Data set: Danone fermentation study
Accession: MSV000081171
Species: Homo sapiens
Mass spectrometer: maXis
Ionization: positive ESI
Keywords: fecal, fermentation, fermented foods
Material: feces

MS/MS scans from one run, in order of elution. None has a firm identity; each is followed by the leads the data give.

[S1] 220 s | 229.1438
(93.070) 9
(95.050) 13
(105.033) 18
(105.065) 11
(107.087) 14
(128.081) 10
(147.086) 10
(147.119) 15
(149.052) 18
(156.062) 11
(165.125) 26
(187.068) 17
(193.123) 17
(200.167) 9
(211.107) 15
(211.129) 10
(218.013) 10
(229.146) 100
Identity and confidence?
Neutral losses: 2 H2O to 193.123. By mass alone: 93.070 C7H9+. Formula: undetermined. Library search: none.

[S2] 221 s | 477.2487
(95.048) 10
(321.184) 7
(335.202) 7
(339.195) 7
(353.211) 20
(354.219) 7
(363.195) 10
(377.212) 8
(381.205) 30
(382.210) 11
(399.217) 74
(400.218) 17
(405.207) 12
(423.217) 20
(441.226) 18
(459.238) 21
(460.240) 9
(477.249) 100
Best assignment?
Likely formula C26H36O8 ([M+H]+, ion C26H37O8+). Estimated probability 0.82.
Peak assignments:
- 477.249 precursor
- 459.238 C26H35O7+ (loss of H2O)
- 441.226 C26H33O6+ (loss of 2 H2O)
- 423.217 C26H31O5+ (loss of 3 H2O)
- 399.217 C24H31O5+ (loss of C2H6O3)
- 381.205 C24H29O4+ (loss of C2H8O4)
- 377.212 C25H29O3+ (loss of CH8O5)
- 363.195 C24H27O3+ (loss of C2H10O5)
- 353.211 C23H29O3+ (loss of C3H8O5)
- 339.195 C22H27O3+ (loss of C4H10O5)

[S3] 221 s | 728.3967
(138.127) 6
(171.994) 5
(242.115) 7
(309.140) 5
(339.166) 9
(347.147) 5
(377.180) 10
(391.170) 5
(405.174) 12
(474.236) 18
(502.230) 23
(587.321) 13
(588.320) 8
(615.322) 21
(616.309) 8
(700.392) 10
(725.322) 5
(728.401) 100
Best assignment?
By mass alone: 138.127 C9H16N+. Formula: undetermined. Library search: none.

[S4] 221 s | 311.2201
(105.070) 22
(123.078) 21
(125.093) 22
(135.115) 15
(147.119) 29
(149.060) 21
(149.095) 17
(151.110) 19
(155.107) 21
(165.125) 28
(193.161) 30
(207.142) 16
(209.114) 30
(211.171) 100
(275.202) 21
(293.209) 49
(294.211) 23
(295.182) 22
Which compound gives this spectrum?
Neutral losses: H2O to 293.209. By mass alone: 105.070 C8H9+. Formula: undetermined. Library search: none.

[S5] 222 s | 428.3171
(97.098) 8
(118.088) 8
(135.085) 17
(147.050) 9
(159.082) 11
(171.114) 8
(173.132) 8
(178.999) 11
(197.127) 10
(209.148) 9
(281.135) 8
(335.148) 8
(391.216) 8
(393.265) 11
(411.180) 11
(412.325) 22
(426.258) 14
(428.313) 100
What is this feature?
Ion formula probably C27H42NO3+. This scan alone may not settle the call.

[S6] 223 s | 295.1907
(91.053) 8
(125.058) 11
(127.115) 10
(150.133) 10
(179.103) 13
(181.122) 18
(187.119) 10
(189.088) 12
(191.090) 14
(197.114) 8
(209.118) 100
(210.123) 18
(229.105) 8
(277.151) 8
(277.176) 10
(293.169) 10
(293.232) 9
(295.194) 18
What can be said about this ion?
Ion formula probably C17H27O4+. Estimated probability 0.84.
Peak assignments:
- 209.118 C12H17O3+ (loss of C5H10O)
- 181.122 C11H17O2+ (loss of C6H10O2)

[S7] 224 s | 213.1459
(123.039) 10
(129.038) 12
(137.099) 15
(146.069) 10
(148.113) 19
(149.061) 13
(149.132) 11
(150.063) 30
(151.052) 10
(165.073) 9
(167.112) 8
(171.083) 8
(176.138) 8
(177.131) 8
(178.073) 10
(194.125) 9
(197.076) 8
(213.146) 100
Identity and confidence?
Formula: undetermined. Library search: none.

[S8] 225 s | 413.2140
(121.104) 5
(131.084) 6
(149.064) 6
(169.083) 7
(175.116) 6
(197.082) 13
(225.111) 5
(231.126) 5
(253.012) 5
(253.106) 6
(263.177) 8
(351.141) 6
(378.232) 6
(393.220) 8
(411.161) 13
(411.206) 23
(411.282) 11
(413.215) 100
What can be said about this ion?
Formula: undetermined. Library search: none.
